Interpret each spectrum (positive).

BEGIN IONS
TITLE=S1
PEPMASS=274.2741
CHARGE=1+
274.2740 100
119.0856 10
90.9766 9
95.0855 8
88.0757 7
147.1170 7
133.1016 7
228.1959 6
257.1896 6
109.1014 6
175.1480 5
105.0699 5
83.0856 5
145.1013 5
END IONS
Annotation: The ion is C16H36NO2+. RT 4.5 min.

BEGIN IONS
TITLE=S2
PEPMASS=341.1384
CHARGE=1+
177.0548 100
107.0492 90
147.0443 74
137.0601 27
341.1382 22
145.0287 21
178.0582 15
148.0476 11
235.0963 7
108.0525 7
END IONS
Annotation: [M+H]+ of C20H20O5; best candidate, uncertain: COc1cc(C=CC(=O)CC(=O)CCc2ccc(O)cc2)ccc1O. Likely class: Diarylheptanoids. RT 4.6 min.
Fragment ions: 341.1382 precursor; 235.0963 C13H15O4+ loss of C7H6O; 177.0548 C10H9O3+ loss of C10H12O2; 147.0443 C9H7O2+ loss of C11H14O3; 145.0287 C9H5O2+ loss of C11H16O3; 137.0601 C8H9O2+; 107.0492 C7H7O+
Possible structures for C20H20O5 [M+H]+ (probability): COc1cc(C=CC(=O)CC(=O)CCc2ccc(O)cc2)ccc1O, p=0.54; none of these, p=0.46

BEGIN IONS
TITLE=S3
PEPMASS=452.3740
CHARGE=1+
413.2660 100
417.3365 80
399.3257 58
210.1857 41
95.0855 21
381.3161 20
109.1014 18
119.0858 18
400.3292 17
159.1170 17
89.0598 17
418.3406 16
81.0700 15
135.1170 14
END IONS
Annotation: Tentative composition C27H50NO4+. RT 4.6 min.
Fragment ions: 417.3365 C27H45O3+ loss of H2O + NH3; 399.3257 C27H43O2+ loss of 2 H2O + NH3; 381.3161 C27H41O+ loss of H9NO3; 210.1857 C13H24NO+; 159.1170 C12H15+; 135.1170 C10H15+; 119.0858 C9H11+; 109.1014 C8H13+; 95.0855 C7H11+; 81.0700 C6H9+

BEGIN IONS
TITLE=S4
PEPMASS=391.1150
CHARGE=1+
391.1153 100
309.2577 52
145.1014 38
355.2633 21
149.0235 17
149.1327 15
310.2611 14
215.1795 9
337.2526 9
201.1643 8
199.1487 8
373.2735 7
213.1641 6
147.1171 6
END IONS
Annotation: Tentative composition C21H20NaO6+. RT 4.7 min.

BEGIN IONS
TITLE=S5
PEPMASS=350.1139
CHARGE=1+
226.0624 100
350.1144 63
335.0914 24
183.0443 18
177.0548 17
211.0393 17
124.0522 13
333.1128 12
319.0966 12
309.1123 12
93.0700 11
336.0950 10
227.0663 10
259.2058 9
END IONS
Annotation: Tentative composition C19H16N3O4+. RT 4.7 min.
Fragment ions: 350.1144 precursor; 335.0914 C18H13N3O4+•; 211.0393 C13H7O3+ loss of C6H9N3O; 183.0443 C12H7O2+ loss of C7H9N3O2; 177.0548 C10H9O3+ loss of C9H7N3O; 124.0522 C7H8O2+•; 93.0700 C7H9+
Possible structures for C19H15N3O4 [M+H]+ (probability): COc1cc(C2C3=C(COC3=O)Nc3ccc4cn[nH]c4c32)ccc1O, p=0.08; COc1ccc(C2C3=C(COC3=O)Nc3ccc4cn[nH]c4c32)cc1O, p=0.07; none of these, p=0.85

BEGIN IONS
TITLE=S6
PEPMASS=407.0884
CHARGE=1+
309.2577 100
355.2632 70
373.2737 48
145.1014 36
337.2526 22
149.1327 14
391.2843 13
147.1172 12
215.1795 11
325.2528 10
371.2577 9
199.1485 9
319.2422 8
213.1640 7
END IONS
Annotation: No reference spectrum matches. No confident formula. By mass alone: 149.1327 C11H17+, 147.1172 C11H15+, 145.1014 C11H13+. RT 4.7 min.

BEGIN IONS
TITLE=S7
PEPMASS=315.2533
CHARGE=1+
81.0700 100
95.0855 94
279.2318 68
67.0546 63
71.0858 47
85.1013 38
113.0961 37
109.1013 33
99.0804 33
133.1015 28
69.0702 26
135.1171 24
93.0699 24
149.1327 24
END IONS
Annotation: Ion C18H35O4+, likely [M+H]+ of C18H34O4; structure open. Likely class: Fatty Acyls. RT 4.8 min.
Fragment ions: 279.2318 C18H31O2+ loss of 2 H2O; 149.1327 C11H17+ loss of C7H18O4; 135.1171 C10H15+ loss of C8H20O4; 133.1015 C10H13+ loss of C8H22O4; 113.0961 C7H13O+; 109.1013 C8H13+; 99.0804 C6H11O+; 95.0855 C7H11+; 93.0699 C7H9+; 85.1013 C6H13+; 81.0700 C6H9+; 71.0858 C5H11+; 69.0702 C5H9+; 67.0546 C5H7+

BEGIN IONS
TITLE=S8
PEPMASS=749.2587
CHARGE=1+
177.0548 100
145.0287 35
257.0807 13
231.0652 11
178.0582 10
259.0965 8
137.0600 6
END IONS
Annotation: Tentative composition C43H41O12+. RT 4.8 min.
Fragment ions: 259.0965 C15H15O4+; 257.0807 C15H13O4+; 231.0652 C13H11O4+; 177.0548 C10H9O3+; 145.0287 C9H5O2+; 137.0600 C8H9O2+

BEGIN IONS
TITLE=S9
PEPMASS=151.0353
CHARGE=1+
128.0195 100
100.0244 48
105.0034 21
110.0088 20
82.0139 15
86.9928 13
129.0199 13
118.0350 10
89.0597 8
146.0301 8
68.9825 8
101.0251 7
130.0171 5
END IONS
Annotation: Likely magnesium adduct ion: MgC5H7N2O2+. RT 4.8 min.

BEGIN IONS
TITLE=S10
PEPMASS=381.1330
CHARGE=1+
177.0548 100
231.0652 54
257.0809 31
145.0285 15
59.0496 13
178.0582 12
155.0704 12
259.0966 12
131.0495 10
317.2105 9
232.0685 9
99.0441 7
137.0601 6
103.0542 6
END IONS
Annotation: Ion C22H21O6+, likely [M+H]+ of C22H20O6; structure open. RT 4.8 min.
Fragment ions: 259.0966 C15H15O4+ loss of C7H6O2; 257.0809 C15H13O4+ loss of C7H8O2; 231.0652 C13H11O4+ loss of C9H10O2; 177.0548 C10H9O3+; 155.0704 C8H11O3+; 145.0285 C9H5O2+; 137.0601 C8H9O2+; 131.0495 C9H7O+; 103.0542 C8H7+; 99.0441 C5H7O2+; 59.0496 C3H7O+

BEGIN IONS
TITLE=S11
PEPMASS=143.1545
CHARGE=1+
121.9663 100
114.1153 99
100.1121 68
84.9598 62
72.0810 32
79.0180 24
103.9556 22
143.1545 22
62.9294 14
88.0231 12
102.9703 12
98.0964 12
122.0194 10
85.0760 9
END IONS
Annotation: Ion C8H19N2+, likely [M+H]+ of C8H18N2; structure open. Much of the strong signal is not assigned to this ion. RT 4.8 min.

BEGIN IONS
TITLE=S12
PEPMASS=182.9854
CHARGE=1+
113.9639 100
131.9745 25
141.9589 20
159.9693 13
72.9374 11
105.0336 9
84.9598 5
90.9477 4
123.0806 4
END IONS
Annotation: Reads as inorganic or metal-containing ion. RT 4.8 min.

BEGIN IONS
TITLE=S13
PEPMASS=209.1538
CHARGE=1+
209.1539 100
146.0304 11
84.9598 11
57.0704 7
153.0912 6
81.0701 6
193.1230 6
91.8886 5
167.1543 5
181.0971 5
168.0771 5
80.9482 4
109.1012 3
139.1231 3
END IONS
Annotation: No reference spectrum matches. No confident formula. Mass differences fit C4H8 to 153.0912. By mass alone: 167.1543 C10H19N2+, 153.0912 C9H13O2+, 139.1231 C8H15N2+, 109.1012 C8H13+, 81.0701 C6H9+, 57.0704 C4H9+. RT 4.8 min.

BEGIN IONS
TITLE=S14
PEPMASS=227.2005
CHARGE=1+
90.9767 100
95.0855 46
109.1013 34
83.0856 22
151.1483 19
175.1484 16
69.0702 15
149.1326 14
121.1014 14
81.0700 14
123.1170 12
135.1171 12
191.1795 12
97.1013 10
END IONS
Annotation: Ion C14H27O2+, likely [M+H]+ of C14H26O2; structure open. RT 4.8 min.
Fragment ions: 191.1795 C14H23+ loss of 2 H2O; 175.1484 C13H19+ loss of CH8O2; 151.1483 C11H19+ loss of C3H8O2; 149.1326 C11H17+ loss of C3H10O2; 123.1170 C9H15+ loss of C5H12O2; 121.1014 C9H13+ loss of C5H14O2; 109.1013 C8H13+ loss of C6H14O2; 97.1013 C7H13+ loss of C7H14O2; 95.0855 C7H11+ loss of C7H16O2; 83.0856 C6H11+ loss of C8H16O2; 81.0700 C6H9+ loss of C8H18O2; 69.0702 C5H9+ loss of C9H18O2

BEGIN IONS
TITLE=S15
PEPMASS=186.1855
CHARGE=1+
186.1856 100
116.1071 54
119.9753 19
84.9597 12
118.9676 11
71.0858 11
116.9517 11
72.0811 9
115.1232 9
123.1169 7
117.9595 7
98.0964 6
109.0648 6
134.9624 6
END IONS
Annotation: Ion C11H24NO+, likely [M+H]+ of C11H23NO; structure open. RT 4.8 min.
Fragment ions: 186.1856 precursor; 123.1169 C9H15+ loss of C2H9NO; 116.1071 C6H14NO+ loss of C5H10; 98.0964 C6H12N+ loss of C5H12O; 72.0811 C4H10N+ loss of C7H14O; 71.0858 C5H11+ loss of C6H13NO

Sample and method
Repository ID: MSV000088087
